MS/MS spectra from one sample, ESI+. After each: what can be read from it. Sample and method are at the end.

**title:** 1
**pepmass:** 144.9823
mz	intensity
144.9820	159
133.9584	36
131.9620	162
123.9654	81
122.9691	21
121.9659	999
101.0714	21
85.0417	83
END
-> Reads as inorganic or metal-containing ion. Retention time: 9.5 min.

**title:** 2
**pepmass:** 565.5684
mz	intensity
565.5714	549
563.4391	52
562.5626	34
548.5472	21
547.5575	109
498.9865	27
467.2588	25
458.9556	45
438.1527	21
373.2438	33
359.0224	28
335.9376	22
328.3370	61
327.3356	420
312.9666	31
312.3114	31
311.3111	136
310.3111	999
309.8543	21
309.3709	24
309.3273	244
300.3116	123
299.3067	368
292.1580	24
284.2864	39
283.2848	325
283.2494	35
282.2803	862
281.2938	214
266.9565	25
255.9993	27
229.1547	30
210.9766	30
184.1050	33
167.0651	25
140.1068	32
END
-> [M+H]+ of C36H72N2O2; probably N-[2-(hexadecanoylamino)ethyl]octadecanamide, CCCCCCCCCCCCCCCCCC(=O)NCCNC(=O)CCCCCCCCCCCCCCC or a near isomer. Retention time: 9.5 min.
Peak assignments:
565.5714 = C36H73N2O2+ precursor
547.5575 = C36H71N2O+
327.3356 = C20H43N2O+
310.3111 = C20H40NO+
309.3273 = C20H41N2+
299.3067 = C18H39N2O+
282.2803 = C18H36NO+
281.2938 = C18H37N2+
Ranked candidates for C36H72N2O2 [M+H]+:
71% N-[2-(hexadecanoylamino)ethyl]octadecanamide, CCCCCCCCCCCCCCCCCC(=O)NCCNC(=O)CCCCCCCCCCCCCCC
29% something else

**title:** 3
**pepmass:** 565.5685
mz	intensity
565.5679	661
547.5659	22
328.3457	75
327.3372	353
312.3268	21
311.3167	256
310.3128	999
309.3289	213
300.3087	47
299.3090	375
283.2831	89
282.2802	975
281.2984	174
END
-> [M+H]+ of C36H72N2O2; probably N-[2-(hexadecanoylamino)ethyl]octadecanamide, CCCCCCCCCCCCCCCCCC(=O)NCCNC(=O)CCCCCCCCCCCCCCC or a near isomer. Likely class: Fatty Acyls. Retention time: 9.5 min.
Peak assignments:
565.5679 = C36H73N2O2+ precursor
327.3372 = C20H43N2O+
310.3128 = C20H40NO+
309.3289 = C20H41N2+
282.2802 = C18H36NO+
Ranked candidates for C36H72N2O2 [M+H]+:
73% N-[2-(hexadecanoylamino)ethyl]octadecanamide, CCCCCCCCCCCCCCCCCC(=O)NCCNC(=O)CCCCCCCCCCCCCCC
27% something else

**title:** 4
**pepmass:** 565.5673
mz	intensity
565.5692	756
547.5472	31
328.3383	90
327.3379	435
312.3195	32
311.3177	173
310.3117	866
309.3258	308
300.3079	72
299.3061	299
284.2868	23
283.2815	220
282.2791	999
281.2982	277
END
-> [M+H]+ of C36H72N2O2; probably N-[2-(hexadecanoylamino)ethyl]octadecanamide, CCCCCCCCCCCCCCCCCC(=O)NCCNC(=O)CCCCCCCCCCCCCCC or a near isomer. Likely class: Fatty Acyls. Retention time: 9.5 min.
Peak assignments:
565.5692 = C36H73N2O2+ precursor
327.3379 = C20H43N2O+
310.3117 = C20H40NO+
309.3258 = C20H41N2+
299.3061 = C18H39N2O+
282.2791 = C18H36NO+
Ranked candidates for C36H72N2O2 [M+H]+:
73% N-[2-(hexadecanoylamino)ethyl]octadecanamide, CCCCCCCCCCCCCCCCCC(=O)NCCNC(=O)CCCCCCCCCCCCCCC
27% something else

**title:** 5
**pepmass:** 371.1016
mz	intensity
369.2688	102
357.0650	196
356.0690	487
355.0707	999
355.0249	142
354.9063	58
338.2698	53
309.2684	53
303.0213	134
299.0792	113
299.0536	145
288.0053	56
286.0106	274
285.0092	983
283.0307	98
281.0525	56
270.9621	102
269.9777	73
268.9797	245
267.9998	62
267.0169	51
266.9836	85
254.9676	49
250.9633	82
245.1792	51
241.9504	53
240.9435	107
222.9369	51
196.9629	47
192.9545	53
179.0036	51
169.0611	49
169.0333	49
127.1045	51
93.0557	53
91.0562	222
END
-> Reads as siloxane background ion. Retention time: 9.5 min.

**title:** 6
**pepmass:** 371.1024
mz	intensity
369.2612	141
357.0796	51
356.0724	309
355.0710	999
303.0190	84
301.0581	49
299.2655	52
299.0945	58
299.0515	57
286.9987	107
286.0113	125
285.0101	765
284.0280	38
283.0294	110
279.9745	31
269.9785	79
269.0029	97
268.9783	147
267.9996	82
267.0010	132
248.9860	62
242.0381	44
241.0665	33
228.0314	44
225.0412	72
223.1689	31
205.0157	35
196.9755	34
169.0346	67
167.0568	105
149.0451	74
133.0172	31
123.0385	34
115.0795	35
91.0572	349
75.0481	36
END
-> Reads as siloxane background ion. Retention time: 9.6 min.

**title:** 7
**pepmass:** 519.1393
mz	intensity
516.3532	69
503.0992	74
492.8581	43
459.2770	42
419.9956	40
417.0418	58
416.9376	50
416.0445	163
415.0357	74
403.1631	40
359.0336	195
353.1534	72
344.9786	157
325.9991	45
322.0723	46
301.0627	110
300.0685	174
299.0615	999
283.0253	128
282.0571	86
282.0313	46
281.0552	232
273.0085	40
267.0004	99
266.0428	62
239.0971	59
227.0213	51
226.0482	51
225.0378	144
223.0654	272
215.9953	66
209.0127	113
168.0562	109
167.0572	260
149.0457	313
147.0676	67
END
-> Reads as siloxane background ion. A better scan would help confirm this. Retention time: 9.6 min.

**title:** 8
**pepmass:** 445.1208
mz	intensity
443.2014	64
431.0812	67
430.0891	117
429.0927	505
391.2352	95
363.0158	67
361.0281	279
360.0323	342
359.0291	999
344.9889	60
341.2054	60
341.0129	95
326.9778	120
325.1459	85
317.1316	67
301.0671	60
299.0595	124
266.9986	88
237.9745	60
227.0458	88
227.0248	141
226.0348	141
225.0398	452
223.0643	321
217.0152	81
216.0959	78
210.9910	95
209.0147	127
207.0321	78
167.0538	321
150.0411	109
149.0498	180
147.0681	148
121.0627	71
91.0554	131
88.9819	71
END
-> Best ion formula, uncertain: C20H26KN2O5S+. A better scan would help confirm this. Retention time: 9.6 min.
Peak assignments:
361.0281 = C14H14KN2O5S+
301.0671 = C15H18KO2S+
299.0595 = C17H12KN2O+
266.9986 = C12H8KN2OS+
209.0147 = C7H10KN2OS+
167.0538 = C9H11OS+
150.0411 = C4H8NO5+
147.0681 = C9H9NO+•
91.0554 = C7H7+

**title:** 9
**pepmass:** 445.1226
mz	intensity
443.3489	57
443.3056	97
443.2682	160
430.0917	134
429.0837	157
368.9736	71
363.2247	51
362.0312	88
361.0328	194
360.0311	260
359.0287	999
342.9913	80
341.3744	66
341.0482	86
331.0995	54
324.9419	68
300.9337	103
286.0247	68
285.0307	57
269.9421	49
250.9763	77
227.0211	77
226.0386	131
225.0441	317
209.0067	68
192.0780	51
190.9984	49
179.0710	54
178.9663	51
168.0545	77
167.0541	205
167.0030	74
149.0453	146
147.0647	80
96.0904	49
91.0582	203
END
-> Best ion formula, uncertain: C20H26KN2O5S+. A better scan would help confirm this. Retention time: 9.6 min.

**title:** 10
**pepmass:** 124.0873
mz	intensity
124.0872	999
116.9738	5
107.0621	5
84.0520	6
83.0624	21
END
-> Best ion formula, uncertain: C6H10N3+. Retention time: 9.6 min.

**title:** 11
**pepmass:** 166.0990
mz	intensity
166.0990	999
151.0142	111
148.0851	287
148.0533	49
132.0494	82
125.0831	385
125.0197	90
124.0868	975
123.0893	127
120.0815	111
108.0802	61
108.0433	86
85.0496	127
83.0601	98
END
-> Small ions: 120.0815 C8H10N+, 83.0601 C4H7N2+. Retention time: 9.6 min.

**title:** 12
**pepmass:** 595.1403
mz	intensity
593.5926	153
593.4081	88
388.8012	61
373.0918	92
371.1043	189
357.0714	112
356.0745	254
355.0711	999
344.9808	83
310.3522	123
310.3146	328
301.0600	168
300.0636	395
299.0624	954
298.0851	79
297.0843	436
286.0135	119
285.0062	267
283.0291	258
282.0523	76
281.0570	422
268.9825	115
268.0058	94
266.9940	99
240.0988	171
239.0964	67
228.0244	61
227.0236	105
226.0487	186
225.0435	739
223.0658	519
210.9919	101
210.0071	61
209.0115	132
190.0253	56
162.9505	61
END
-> Reads as siloxane background ion. Retention time: 9.6 min.

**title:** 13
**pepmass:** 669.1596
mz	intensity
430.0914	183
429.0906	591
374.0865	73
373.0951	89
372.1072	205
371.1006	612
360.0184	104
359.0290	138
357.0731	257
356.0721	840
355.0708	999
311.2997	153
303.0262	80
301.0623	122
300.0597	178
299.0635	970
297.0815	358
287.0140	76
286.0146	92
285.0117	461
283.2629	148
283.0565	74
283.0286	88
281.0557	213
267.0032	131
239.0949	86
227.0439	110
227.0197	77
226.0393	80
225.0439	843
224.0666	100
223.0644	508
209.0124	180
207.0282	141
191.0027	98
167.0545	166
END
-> Reads as siloxane background ion. Retention time: 9.7 min.

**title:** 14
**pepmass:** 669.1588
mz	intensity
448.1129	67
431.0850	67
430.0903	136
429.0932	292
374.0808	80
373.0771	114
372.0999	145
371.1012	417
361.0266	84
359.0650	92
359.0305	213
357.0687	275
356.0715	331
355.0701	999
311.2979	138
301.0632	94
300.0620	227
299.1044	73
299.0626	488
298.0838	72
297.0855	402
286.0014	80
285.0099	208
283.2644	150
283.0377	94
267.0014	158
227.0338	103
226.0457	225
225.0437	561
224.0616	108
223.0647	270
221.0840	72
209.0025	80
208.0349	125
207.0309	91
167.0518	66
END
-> Reads as siloxane background ion. Retention time: 9.7 min.

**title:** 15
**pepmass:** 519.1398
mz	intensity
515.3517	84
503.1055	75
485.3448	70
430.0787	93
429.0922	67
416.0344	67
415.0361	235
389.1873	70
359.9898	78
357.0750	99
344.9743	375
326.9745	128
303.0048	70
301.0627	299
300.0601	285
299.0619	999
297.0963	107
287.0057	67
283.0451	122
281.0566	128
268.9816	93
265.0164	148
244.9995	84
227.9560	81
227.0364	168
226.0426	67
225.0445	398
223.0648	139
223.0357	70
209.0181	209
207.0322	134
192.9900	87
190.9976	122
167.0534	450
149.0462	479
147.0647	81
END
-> Reads as siloxane background ion. A better scan would help confirm this. Retention time: 9.7 min.

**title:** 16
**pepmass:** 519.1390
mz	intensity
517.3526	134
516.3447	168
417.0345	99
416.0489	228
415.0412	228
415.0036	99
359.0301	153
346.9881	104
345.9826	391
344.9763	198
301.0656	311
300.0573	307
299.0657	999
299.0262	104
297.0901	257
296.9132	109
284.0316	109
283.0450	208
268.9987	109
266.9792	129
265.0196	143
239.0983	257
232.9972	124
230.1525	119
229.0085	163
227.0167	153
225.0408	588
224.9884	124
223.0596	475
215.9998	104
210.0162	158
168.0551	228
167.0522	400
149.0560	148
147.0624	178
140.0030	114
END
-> Reads as siloxane background ion. A better scan would help confirm this. Retention time: 9.7 min.

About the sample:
Organism listed for the study: Homo sapiens
Mass spectrometer: maXis
Sample metadata: material: culture supernatant; method: C18 reverse phase, positive ESI, maXis Impact HD; medium: tryptic soy broth; setting: anaerobic; extract: SPE, 100% methanol elution
Project: HMP cultures full set
Accession: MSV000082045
